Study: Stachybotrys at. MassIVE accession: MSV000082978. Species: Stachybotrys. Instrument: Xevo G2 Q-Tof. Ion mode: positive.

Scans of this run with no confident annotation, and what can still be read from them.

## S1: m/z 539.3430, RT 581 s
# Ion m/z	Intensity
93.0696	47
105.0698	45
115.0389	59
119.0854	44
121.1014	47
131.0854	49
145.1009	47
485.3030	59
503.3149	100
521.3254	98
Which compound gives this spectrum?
Tentative composition C33H47O6+. This ion alone may not settle the call.
Peak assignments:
- 521.3254 C33H45O5+ (H2O lost)
- 503.3149 C33H43O4+ (2 H2O lost)
- 485.3030 C33H41O3+ (3 H2O lost)
- 145.1009 C11H13+
- 131.0854 C10H11+
- 121.1014 C9H13+
- 119.0854 C9H11+
- 115.0389 C5H7O3+
- 105.0698 C8H9+
- 93.0696 C7H9+

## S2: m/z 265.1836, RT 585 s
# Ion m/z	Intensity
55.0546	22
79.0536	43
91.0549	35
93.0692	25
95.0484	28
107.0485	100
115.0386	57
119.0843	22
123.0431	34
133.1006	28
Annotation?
Tentative composition C16H25O3+.
Peak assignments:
- 133.1006 C10H13+ (C6H12O3 lost)
- 123.0431 C7H7O2+ (C9H18O lost)
- 119.0843 C9H11+ (C7H14O3 lost)
- 115.0386 C5H7O3+ (C11H18 lost)
- 107.0485 C7H7O+ (C9H18O2 lost)
- 95.0484 C6H7O+ (C10H18O2 lost)
- 93.0692 C7H9+ (C9H16O3 lost)
- 91.0549 C7H7+ (C9H18O3 lost)
- 79.0536 C6H7+ (C10H18O3 lost)
- 55.0546 C4H7+

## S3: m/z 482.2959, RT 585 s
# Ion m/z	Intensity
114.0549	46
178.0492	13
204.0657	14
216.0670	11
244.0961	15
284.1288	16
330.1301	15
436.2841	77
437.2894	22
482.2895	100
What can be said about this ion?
C29H40NO5+; most likely C29H39NO5 as [M+H]+. No structure assigned.
Peak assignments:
- 482.2895 C29H40NO5+ (precursor)
- 436.2841 C28H38NO3+ (CH2O2 lost)
- 284.1288 C17H18NO3+ (C12H22O2 lost)
- 244.0961 C14H14NO3+
- 204.0657 C11H10NO3+
- 178.0492 C9H8NO3+
- 114.0549 C5H8NO2+
Ranked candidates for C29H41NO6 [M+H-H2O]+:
- SMTP-5, CC(C)=CCCC(C)=CCCC1(C)Oc2c(c(O)cc3c2CN(C(CC(C)C)C(=O)O)C3=O)CC1O, p=0.11
- none of these, p=0.89

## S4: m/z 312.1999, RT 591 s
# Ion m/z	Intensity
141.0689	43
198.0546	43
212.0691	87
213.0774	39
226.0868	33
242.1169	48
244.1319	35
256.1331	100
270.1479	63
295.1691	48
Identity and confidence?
Tentative composition C20H26NO2+.
Peak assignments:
- 295.1691 C20H23O2+ (NH3 lost)
- 270.1479 C17H20NO2+ (C3H6 lost)
- 256.1331 C16H18NO2+ (C4H8 lost)
- 244.1319 C15H18NO2+ (C5H8 lost)
- 242.1169 C15H16NO2+ (C5H10 lost)
- 226.0868 C14H12NO2+ (C6H14 lost)
- 213.0774 C13H11NO2+•
- 212.0691 C13H10NO2+ (C7H16 lost)
- 198.0546 C12H8NO2+ (C8H18 lost)
- 141.0689 C11H9+ (C9H17NO2 lost)

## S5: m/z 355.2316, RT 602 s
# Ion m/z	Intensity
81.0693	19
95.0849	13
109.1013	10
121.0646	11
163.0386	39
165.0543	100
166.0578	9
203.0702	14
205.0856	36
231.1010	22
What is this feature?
Likely CC(C)=CCCC(C)=CCCC1(C)C=Cc2c(O)cc(C)c(C=O)c2O1 or a close isomer (C23H30O3, [M+H]+).
Peak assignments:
- 231.1010 C14H15O3+ (C9H16 lost)
- 205.0856 C12H13O3+ (C11H18 lost)
- 203.0702 C12H11O3+ (C11H20 lost)
- 165.0543 C9H9O3+ (C14H22 lost)
- 163.0386 C9H7O3+ (C14H24 lost)
- 121.0646 C8H9O+
- 109.1013 C8H13+
- 95.0849 C7H11+
- 81.0693 C6H9+

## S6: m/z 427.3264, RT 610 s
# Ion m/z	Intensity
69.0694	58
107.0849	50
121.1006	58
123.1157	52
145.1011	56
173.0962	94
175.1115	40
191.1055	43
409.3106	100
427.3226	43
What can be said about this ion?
Tentative composition C28H43O3+.
Peak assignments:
- 427.3226 C28H43O3+ (precursor)
- 409.3106 C28H41O2+ (H2O lost)
- 191.1055 C12H15O2+
- 175.1115 C12H15O+
- 173.0962 C12H13O+
- 145.1011 C11H13+
- 123.1157 C9H15+
- 121.1006 C9H13+
- 107.0849 C8H11+
- 69.0694 C5H9+
Ranked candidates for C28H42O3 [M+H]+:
- C=C(C)C(C)C=CC(C)C1CCC2C1(C)CCC1C23C=CC2(CC(O)CCC12C)OO3, p=0.13
- C=C(C=CC(C)C1CCC2C1(C)CCC1C23C=CC2(CC(O)CCC12C)OO3)C(C)C, p=0.09
- none of these, p=0.78

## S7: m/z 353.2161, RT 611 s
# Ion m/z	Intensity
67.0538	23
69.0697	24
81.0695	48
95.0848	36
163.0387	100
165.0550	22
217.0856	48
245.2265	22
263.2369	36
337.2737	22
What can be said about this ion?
Tentative composition C23H29O3+. This ion alone may not settle the call.
Peak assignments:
- 217.0856 C13H13O3+ (C10H16 lost)
- 165.0550 C9H9O3+ (C14H20 lost)
- 163.0387 C9H7O3+ (C14H22 lost)
- 95.0848 C7H11+
- 81.0695 C6H9+
- 69.0697 C5H9+
- 67.0538 C5H7+

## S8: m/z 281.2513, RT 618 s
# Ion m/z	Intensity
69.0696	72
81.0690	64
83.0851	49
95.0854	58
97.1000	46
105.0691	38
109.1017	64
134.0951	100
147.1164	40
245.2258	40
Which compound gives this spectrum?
Ion formula C18H33O2+; adduct and structure open. Likely class: Fatty Acyls.
Peak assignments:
- 245.2258 C18H29+ (2 H2O lost)
- 147.1164 C11H15+ (C7H18O2 lost)
- 109.1017 C8H13+ (C10H20O2 lost)
- 105.0691 C8H9+ (C10H24O2 lost)
- 97.1000 C7H13+ (C11H20O2 lost)
- 95.0854 C7H11+ (C11H22O2 lost)
- 83.0851 C6H11+ (C12H22O2 lost)
- 81.0690 C6H9+
- 69.0696 C5H9+
